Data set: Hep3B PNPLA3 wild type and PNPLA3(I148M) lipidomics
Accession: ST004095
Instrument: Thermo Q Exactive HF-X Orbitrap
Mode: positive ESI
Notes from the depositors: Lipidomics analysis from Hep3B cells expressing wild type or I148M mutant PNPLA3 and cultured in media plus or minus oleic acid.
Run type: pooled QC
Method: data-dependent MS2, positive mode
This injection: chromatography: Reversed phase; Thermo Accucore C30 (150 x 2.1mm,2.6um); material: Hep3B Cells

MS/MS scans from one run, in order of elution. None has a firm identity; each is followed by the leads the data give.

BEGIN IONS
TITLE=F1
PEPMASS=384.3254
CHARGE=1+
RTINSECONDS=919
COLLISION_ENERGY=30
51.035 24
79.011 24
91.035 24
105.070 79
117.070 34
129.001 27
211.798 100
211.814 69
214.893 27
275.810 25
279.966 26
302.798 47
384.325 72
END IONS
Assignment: Not annotated.

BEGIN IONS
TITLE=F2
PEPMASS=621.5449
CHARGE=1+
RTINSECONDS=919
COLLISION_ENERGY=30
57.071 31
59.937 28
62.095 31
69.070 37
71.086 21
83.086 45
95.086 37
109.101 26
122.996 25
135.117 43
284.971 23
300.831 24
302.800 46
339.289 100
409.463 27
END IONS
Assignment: Ion formula C39H73O5+; adduct and structure open.

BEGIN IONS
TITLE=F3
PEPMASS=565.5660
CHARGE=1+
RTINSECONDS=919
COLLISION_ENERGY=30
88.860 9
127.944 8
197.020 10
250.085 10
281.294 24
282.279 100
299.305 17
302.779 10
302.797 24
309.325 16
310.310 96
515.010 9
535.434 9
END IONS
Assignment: Ion formula C36H73N2O2+; adduct and structure open. A better scan would help confirm this.

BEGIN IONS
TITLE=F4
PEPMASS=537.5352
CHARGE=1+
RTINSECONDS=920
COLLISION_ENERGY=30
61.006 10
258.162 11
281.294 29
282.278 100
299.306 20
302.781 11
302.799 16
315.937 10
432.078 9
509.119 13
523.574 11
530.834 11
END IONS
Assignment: C34H69N2O2+; most likely C34H68N2O2 as [M+H]+. No structure assigned.

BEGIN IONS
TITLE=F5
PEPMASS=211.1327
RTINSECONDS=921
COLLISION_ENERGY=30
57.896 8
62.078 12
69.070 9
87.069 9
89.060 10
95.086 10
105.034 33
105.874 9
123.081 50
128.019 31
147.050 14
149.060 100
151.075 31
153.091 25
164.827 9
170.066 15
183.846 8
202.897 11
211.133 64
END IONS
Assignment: No annotation.

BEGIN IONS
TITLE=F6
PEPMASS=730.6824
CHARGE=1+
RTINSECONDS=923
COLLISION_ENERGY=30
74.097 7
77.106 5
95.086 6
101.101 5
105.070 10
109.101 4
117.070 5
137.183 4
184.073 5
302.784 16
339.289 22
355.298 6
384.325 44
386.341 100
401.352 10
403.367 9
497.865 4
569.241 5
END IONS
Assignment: No confident match or formula.

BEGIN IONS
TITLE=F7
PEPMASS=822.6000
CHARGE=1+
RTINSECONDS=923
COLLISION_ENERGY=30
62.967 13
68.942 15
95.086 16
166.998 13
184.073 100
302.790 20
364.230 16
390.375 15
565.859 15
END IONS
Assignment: Best ion formula, uncertain: C47H85NO8P+.
Annotated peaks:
m/z 95.086 C7H11+
m/z 184.073 C5H15NO4P+
m/z 390.375 C26H48NO+

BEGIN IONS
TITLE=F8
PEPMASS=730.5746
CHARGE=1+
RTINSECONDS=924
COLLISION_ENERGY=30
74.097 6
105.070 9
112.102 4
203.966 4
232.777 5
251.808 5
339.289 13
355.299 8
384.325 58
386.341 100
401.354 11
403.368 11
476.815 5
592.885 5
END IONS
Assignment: Unassigned. The spectrum may be mixed.

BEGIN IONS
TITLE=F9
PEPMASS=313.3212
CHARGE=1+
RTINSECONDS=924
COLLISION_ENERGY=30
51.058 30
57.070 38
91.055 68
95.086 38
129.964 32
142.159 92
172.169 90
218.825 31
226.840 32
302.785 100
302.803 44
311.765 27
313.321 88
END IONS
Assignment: C19H41N2O+; most likely C19H40N2O as [M+H]+. No structure assigned. Likely class: Carboxylic acids and derivatives. A better scan would help confirm this. The spectrum may be mixed.
Annotated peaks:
m/z 57.070 C4H9+
m/z 91.055 C7H7+
m/z 95.086 C7H11+
m/z 142.159 C9H20N+
m/z 172.169 C10H22NO+
m/z 313.321 precursor

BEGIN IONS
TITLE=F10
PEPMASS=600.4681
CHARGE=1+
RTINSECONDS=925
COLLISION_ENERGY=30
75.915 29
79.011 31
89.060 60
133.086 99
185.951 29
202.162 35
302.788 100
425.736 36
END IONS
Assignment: Best ion formula, uncertain: C30H66NO10+. Some main peaks are unassigned, so the spectrum may be mixed.

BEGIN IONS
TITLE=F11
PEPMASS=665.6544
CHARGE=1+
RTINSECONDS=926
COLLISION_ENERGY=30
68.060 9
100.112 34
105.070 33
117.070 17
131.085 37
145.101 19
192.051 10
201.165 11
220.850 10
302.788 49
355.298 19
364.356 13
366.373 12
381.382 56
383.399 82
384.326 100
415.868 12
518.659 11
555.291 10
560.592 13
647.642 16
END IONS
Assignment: Best ion formula, uncertain: C42H85N2O3+. The call may need more than this one scan. The spectrum may be mixed.

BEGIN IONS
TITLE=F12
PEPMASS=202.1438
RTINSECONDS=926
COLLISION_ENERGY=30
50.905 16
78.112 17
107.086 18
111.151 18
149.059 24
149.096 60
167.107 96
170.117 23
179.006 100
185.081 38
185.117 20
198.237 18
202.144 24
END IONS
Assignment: Ion formula C10H20NO3+; adduct and structure open. The spectrum may be mixed.

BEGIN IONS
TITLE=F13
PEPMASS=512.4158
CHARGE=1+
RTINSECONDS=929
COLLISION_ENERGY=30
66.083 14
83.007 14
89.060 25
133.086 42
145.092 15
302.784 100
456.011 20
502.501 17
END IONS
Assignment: No annotation.

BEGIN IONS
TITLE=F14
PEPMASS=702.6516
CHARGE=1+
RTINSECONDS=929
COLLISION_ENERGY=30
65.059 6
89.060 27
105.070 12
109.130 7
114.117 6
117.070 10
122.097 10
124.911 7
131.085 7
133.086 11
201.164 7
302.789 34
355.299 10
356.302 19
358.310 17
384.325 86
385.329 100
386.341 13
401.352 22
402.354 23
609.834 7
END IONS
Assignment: No annotation. The spectrum may be mixed.

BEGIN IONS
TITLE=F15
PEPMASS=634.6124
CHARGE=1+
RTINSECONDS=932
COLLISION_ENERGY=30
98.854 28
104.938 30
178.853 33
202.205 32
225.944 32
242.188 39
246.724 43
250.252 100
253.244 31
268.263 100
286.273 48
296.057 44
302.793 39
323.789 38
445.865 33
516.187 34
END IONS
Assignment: Best ion formula, uncertain: C41H80NO3+. Some main peaks are unassigned, so the spectrum may be mixed.
